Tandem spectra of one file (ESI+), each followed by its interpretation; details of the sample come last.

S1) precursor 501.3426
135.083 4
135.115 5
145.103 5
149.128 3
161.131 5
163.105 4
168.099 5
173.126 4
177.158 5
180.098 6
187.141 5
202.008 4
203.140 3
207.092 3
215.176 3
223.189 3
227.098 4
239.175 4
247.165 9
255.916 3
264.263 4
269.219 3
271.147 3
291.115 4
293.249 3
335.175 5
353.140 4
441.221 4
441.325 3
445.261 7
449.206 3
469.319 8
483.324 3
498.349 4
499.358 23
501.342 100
Precursor loses CH4O to 469.319, C2H4O2 to 441.325. RT 9.4 min.

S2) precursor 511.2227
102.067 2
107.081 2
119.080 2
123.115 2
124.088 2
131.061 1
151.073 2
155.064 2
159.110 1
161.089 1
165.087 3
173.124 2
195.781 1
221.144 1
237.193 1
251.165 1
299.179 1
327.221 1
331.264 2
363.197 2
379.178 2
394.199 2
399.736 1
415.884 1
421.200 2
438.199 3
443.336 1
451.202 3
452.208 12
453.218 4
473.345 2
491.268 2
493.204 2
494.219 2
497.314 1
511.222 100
Precursor loses C2H4O2 to 451.202, C5H8O4 to 379.178. By mass alone: 119.080 C4H11N2O2+. RT 9.5 min.

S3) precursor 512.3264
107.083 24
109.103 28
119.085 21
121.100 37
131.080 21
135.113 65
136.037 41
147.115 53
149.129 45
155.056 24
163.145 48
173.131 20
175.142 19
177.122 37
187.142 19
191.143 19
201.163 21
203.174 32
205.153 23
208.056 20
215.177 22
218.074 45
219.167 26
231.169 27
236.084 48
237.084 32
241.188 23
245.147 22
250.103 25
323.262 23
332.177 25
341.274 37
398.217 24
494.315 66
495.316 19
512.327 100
Precursor loses H2O to 494.315. By mass alone: 131.080 C5H11N2O2+, 109.103 C8H13+. RT 9.9 min.

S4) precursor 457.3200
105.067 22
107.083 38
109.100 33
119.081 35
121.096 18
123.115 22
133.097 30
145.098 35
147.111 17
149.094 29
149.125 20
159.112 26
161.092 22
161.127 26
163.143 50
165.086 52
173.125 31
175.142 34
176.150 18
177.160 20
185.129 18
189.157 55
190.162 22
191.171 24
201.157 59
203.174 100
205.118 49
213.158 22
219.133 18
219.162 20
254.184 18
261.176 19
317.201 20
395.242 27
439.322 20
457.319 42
By mass alone: 147.111 C6H15N2O2+, 121.096 C4H13N2O2+. RT 9.4 min.

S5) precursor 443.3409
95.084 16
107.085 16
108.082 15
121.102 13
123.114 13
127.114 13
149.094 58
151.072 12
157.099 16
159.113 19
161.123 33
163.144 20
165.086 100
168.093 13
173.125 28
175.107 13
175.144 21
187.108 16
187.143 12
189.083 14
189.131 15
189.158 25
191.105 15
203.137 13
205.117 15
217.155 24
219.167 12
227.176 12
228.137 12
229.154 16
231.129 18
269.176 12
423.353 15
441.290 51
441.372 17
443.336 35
By mass alone: 127.114 C8H15O+, 121.102 C9H13+, 108.082 C7H10N+. RT 9.5 min.

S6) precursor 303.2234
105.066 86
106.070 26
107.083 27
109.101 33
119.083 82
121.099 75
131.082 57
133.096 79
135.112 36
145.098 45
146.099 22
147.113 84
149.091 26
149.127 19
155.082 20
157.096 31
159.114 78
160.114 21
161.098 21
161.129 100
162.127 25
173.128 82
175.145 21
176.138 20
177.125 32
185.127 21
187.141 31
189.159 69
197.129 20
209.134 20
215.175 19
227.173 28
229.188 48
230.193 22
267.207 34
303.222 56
By mass alone: 149.127 C6H17N2O2+, 133.096 C5H13N2O2+. RT 9.3 min.

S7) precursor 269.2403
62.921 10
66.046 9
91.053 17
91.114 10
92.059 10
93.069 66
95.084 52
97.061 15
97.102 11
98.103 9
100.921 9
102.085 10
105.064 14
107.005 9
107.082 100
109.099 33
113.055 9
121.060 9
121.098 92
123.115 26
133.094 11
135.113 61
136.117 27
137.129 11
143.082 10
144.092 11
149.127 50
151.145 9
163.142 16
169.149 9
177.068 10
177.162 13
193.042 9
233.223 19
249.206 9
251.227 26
No confident match or formula. RT 9.1 min.

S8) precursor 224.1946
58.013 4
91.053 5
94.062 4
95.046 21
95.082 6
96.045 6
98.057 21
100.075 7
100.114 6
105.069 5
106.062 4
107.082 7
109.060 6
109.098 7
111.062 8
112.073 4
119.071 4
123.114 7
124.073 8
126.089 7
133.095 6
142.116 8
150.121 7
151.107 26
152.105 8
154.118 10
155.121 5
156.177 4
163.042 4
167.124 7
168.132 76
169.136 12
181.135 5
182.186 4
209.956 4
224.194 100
Precursor loses C4H8 to 168.132. RT 8.8 min.

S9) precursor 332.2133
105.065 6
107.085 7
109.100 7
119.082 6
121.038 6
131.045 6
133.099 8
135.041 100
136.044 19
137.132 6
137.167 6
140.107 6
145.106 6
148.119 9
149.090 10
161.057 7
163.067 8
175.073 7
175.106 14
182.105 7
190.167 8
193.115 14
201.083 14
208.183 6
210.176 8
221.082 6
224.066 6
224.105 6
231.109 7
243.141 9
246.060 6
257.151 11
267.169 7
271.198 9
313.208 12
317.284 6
Ion formula probably C20H28NO3+. The selected precursor is its M+2 isotope peak. RT 9.4 min.

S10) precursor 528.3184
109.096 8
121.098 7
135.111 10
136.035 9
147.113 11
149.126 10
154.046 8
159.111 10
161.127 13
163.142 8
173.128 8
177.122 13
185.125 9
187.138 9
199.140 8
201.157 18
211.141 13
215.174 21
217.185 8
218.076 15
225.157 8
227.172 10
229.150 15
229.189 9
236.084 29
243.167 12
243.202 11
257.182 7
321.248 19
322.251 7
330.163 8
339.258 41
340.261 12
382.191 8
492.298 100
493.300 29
Precursor loses 2 H2O to 492.298. By mass alone: 163.142 C7H19N2O2+, 135.111 C5H15N2O2+. RT 8.8 min.

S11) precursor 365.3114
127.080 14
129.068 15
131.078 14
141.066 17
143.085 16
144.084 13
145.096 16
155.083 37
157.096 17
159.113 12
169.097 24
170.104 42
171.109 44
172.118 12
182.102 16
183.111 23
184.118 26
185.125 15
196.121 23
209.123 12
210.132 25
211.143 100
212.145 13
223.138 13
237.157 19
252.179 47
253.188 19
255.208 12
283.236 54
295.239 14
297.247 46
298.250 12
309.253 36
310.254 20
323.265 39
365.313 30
Precursor loses C3H6 to 323.265, C5H8 to 297.247. RT 9.4 min.

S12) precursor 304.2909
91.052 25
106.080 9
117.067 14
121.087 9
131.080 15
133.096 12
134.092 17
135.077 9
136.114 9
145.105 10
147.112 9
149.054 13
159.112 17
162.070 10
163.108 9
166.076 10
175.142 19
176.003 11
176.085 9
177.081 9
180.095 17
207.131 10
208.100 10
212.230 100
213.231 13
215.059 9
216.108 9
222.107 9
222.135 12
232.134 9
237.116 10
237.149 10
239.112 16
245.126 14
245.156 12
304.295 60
By mass alone: 133.096 C5H13N2O2+. RT 8.7 min.

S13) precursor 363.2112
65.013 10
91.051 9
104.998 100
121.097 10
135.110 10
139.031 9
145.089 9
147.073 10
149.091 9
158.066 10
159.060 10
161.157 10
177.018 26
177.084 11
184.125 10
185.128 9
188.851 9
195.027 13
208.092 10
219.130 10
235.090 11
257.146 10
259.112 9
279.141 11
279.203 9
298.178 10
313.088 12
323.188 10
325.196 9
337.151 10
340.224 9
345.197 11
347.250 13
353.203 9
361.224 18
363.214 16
By mass alone: 149.091 C5H13N2O3+. RT 9.7 min.

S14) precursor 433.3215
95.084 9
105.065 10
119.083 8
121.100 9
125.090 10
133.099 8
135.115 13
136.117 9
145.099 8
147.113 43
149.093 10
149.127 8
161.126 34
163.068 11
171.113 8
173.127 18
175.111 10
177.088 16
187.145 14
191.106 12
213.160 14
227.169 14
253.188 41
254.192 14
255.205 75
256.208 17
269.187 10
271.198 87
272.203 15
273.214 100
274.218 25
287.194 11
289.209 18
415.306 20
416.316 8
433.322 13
By mass alone: 149.127 C6H17N2O2+. RT 9.9 min.

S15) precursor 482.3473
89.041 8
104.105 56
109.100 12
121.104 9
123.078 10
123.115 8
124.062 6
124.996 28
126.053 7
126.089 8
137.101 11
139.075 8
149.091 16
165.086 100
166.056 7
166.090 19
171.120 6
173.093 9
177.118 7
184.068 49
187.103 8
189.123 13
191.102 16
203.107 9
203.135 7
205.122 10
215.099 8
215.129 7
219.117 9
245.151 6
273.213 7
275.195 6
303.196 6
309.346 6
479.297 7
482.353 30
By mass alone: 149.091 C5H13N2O3+, 104.105 C5H14NO+. RT 9.4 min.

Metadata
Sample origin: Homo sapiens
Instrument: maXis
Study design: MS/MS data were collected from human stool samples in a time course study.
Material: stool
Method: maXis instrument, MS/MS
Project: Human Stool Study from Human Stool
